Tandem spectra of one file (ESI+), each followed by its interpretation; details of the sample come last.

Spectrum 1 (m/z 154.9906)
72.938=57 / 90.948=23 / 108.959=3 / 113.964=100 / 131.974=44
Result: Reads as inorganic or metal-containing ion. Retention 3 s.

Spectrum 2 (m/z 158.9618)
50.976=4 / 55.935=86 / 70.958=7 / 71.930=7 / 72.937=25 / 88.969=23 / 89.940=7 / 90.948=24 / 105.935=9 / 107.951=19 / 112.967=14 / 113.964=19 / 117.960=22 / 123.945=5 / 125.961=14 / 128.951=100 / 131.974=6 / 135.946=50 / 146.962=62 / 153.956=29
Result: Reads as inorganic or metal-containing ion. Retention 5 s.

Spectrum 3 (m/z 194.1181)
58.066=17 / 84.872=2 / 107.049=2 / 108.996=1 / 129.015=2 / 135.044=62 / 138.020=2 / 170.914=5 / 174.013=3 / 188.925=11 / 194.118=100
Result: Ion C11H16NO2+, likely [M]+ of C11H16NO2; structure open. Retention 5 s.
Candidates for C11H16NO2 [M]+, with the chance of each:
  (4-carboxyphenyl)methyl-trimethylazanium, C[N+](C)(C)Cc1ccc(C(=O)O)cc1 0.48
  (3-carboxyphenyl)methyl-trimethylazanium, C[N+](C)(C)Cc1cccc(C(=O)O)c1 0.03
  not listed 0.49
Peak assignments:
  m/z 194.118 C11H16NO2+ precursor
  m/z 135.044 C8H7O2+
  m/z 58.066 C3H8N+

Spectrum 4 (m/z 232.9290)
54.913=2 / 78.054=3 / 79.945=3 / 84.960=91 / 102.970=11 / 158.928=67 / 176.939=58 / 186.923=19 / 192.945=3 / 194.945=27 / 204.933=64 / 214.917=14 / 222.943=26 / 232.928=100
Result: Reads as inorganic or metal-containing ion. Retention 13 s.

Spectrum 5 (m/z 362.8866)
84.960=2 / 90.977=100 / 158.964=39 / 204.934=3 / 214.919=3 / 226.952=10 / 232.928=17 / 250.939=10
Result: Reads as inorganic or metal-containing ion. Retention 14 s.

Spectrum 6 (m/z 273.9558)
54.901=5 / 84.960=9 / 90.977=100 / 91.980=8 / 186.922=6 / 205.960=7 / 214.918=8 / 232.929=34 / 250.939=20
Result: Reads as inorganic or metal-containing ion. Retention 14 s.

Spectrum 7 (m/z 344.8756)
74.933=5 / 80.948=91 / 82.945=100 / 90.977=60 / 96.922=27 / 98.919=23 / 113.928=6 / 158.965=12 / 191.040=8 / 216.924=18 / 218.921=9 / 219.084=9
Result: Reads as inorganic or metal-containing ion. Retention 15 s.

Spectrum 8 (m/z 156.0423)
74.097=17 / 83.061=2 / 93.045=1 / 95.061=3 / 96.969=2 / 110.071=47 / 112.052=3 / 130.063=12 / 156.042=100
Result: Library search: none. No formula scored well. Retention 16 s.

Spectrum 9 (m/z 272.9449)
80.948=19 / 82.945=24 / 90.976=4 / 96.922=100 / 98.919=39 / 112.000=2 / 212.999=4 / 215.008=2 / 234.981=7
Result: Reads as inorganic or metal-containing ion. Retention 16 s.

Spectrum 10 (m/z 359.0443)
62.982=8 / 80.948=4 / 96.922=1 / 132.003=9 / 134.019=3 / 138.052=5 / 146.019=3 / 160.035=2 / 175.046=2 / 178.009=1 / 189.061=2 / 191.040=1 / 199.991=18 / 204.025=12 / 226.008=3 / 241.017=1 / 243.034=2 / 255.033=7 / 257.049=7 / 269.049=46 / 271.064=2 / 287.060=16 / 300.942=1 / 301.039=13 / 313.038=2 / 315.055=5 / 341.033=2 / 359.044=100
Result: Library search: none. Tentative formulas, best first: C15H11N4O5S+, score 0.12. Losses from the precursor: CO2 to 315.055. Retention 17 s.

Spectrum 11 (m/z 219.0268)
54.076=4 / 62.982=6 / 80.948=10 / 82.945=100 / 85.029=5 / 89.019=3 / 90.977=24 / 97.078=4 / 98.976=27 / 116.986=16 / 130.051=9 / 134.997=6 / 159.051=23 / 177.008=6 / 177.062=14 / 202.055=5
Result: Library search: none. No formula scored well. Retention 17 s.

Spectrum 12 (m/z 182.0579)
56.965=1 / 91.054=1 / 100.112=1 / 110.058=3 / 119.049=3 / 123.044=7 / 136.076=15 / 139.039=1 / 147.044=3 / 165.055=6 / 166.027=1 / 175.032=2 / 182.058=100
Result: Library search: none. No formula scored well. Retention 18 s.

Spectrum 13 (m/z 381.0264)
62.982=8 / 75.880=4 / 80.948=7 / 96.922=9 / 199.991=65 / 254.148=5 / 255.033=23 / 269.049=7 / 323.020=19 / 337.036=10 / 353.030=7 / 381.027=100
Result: Ion formula probably C14H10ClF4N2O4+. Retention 19 s.
Candidates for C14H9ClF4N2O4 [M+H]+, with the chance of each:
  flufenpyr, Cc1c(C(F)(F)F)cnn(-c2cc(OCC(=O)O)c(Cl)cc2F)c1=O 0.23
  not listed 0.77
Peak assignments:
  m/z 381.027 C14H10ClF4N2O4+ precursor
  m/z 353.030 C13H10ClF4N2O3+
  m/z 337.036 C13H10ClF4N2O2+
  m/z 323.020 C12H8ClF4N2O2+
  m/z 269.049 C12H9F2NO4+•
  m/z 255.033 C11H9ClFN2O2+

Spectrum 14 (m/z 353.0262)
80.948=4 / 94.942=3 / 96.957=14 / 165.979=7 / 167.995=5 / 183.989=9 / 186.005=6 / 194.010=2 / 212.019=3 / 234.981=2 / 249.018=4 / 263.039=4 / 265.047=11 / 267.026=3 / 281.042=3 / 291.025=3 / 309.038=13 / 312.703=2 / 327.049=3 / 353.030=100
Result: Probably not a sample metabolite as such: calcium adduct ion, CaC10H14N2O8Na+. Retention 19 s.

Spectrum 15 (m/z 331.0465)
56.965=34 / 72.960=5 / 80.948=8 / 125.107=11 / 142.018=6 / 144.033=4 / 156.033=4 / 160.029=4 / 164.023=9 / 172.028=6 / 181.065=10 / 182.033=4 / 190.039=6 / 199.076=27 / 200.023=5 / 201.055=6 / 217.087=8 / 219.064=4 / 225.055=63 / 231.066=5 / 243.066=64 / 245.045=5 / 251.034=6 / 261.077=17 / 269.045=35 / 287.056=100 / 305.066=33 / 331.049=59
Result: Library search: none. No formula scored well. Losses from the precursor: CO2 to 287.056. Retention 20 s.

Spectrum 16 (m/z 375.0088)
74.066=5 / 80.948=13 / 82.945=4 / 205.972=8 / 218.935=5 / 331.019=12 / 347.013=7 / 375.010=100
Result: Reads as inorganic or metal-containing ion. Retention 20 s.

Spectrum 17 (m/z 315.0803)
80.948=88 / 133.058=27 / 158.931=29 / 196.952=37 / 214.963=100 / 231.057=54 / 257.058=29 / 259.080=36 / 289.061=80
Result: Ion formula probably C10H16N2NaO8+. This scan alone may not settle the call. Some main peaks are unassigned, so the spectrum may be mixed. Retention 21 s.

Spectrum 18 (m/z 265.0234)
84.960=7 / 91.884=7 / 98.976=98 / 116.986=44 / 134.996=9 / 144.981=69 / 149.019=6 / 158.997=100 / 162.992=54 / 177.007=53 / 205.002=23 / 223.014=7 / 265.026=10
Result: Probably not a sample metabolite as such: calcium adduct ion, CaC7H13O8+. Retention 22 s.

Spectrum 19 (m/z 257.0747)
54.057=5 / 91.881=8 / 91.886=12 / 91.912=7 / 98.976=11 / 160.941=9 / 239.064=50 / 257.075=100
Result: The ion is C8H14N2NaO6+. This ion alone may not settle the call. Retention 23 s.

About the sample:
Sample origin: Homo sapiens
Instrument: Q Exactive
Study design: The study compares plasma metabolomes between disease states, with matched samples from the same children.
Material: blood plasma
Clinical group: convalescent (healthy)
Extract: methanol-water 4:1
Method: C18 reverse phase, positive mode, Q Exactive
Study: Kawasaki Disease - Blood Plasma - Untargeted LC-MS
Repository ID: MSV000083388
